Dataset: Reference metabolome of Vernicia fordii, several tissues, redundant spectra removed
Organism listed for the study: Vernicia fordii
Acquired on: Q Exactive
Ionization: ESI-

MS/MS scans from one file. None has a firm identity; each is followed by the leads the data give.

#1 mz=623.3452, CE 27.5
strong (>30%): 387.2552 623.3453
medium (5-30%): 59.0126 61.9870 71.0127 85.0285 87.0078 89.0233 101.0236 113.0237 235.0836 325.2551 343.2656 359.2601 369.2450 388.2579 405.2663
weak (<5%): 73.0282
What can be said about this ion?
Candidate ion formulas, none certain: C34H47N4O7- 0.11.

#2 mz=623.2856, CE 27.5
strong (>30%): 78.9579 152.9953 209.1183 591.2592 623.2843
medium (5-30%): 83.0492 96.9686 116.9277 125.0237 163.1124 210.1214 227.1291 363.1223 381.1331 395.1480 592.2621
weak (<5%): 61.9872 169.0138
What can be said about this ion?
Assigned ions: 591.2592 C27H44O12P-, 209.1183 C12H17O3-, 152.9953 C3H6O5P-. The ion is C28H48O13P-. Likely class: Glycerophospholipids.

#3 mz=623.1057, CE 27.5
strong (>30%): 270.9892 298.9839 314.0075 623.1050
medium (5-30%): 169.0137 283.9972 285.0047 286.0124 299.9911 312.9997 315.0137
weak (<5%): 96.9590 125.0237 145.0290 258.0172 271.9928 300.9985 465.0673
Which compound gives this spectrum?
Peaks explained: 465.0673 C20H17O13-, 169.0137 C7H5O5-, 125.0237 C6H5O3-. Tentative composition C30H23O15-. Likely class: Tannins.

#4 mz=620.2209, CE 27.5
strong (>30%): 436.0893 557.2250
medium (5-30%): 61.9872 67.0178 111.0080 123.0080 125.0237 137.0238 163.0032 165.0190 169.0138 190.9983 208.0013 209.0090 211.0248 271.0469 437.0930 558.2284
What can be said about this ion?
Candidate ion formulas, none certain: C34H33F3N3O3S- 0.31.

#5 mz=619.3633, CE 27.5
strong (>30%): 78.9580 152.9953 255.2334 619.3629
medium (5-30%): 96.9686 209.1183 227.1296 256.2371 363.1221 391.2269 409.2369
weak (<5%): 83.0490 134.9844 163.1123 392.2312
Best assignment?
The ion is C31H56O10P-. Likely class: Glycerophospholipids.

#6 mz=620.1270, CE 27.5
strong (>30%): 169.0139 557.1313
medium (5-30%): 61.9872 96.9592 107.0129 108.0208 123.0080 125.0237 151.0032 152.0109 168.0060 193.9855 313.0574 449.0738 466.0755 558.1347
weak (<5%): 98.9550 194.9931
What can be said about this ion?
Main product ions: 169.0139 C7H5O5-, 125.0237 C6H5O3-. Tentative composition C27H26NO16-.

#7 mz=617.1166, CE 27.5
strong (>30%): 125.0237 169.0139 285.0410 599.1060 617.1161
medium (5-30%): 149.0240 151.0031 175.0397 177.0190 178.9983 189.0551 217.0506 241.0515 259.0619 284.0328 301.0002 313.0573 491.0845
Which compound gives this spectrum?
[M-H]- of C28H26O16; a weak lead is Taxillusin, O=C(OCC1OC(OC2C(=O)c3c(O)cc(O)cc3OC2c2ccc(O)c(O)c2)C(O)C(O)C1O)c1cc(O)c(O)c(O)c1 or something close to it.

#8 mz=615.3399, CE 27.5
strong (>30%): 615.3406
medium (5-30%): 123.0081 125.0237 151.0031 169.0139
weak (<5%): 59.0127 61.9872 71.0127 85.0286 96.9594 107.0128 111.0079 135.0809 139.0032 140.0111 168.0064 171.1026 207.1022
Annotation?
Candidate ion formulas, none certain: C32H47N4O8- 0.08. Low-mass fragments fit 171.1026 C9H15O3-.
